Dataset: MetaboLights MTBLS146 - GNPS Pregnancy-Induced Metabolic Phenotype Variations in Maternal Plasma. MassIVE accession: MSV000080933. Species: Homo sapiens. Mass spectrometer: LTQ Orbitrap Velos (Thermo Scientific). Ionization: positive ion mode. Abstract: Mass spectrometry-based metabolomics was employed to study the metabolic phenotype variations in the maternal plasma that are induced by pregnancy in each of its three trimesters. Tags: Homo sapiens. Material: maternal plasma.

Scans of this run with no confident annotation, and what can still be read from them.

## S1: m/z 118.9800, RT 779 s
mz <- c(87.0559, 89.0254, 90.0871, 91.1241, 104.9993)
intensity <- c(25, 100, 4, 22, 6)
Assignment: Likely inorganic or metal-containing ion. A better scan would help confirm this.

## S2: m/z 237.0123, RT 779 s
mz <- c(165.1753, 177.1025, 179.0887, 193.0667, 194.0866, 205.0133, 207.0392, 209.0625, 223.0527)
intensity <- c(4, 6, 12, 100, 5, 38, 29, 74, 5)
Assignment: Likely inorganic or metal-containing ion. A better scan would help confirm this.

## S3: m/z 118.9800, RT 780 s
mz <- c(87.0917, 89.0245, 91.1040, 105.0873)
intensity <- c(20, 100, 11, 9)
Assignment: Likely inorganic or metal-containing ion. A better scan would help confirm this.

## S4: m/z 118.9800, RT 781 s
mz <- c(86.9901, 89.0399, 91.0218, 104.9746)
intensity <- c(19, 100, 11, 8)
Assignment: Likely inorganic or metal-containing ion. A better scan would help confirm this.

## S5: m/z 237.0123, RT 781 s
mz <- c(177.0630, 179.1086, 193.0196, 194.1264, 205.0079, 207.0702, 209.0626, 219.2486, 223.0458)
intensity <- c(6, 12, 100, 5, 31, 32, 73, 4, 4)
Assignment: Likely inorganic or metal-containing ion. A better scan would help confirm this.

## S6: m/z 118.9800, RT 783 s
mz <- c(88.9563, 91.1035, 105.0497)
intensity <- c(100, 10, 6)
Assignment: Likely inorganic or metal-containing ion. A better scan would help confirm this.

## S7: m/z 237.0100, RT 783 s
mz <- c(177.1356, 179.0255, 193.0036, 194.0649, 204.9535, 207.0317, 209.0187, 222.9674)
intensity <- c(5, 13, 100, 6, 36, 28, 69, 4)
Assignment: Likely inorganic or metal-containing ion. A better scan would help confirm this.

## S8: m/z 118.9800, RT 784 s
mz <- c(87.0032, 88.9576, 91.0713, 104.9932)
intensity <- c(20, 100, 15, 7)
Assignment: Likely inorganic or metal-containing ion. A better scan would help confirm this.

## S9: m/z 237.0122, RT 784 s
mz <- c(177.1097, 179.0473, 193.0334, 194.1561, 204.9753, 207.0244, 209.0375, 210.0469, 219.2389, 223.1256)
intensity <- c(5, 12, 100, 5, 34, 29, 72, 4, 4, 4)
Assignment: Likely inorganic or metal-containing ion. A better scan would help confirm this.

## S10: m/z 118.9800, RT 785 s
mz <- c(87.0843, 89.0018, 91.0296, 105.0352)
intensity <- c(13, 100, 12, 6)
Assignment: Likely inorganic or metal-containing ion. A better scan would help confirm this.

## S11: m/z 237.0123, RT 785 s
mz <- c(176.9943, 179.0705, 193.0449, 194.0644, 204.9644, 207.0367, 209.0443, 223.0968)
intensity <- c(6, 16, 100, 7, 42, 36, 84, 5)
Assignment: Likely inorganic or metal-containing ion. A better scan would help confirm this.

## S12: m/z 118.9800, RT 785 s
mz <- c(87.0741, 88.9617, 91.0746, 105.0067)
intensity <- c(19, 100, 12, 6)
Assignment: Likely inorganic or metal-containing ion. A better scan would help confirm this.

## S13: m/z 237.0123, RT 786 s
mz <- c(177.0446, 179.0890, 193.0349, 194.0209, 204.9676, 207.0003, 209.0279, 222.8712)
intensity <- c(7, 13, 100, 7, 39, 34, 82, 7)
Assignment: Likely inorganic or metal-containing ion. A better scan would help confirm this.

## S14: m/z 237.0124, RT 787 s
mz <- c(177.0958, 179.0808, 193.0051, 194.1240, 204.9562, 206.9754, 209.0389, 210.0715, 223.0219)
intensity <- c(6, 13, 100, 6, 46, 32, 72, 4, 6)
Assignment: Likely inorganic or metal-containing ion. A better scan would help confirm this.

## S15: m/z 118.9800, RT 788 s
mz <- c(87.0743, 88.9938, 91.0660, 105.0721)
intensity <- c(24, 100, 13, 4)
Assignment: Likely inorganic or metal-containing ion. A better scan would help confirm this.
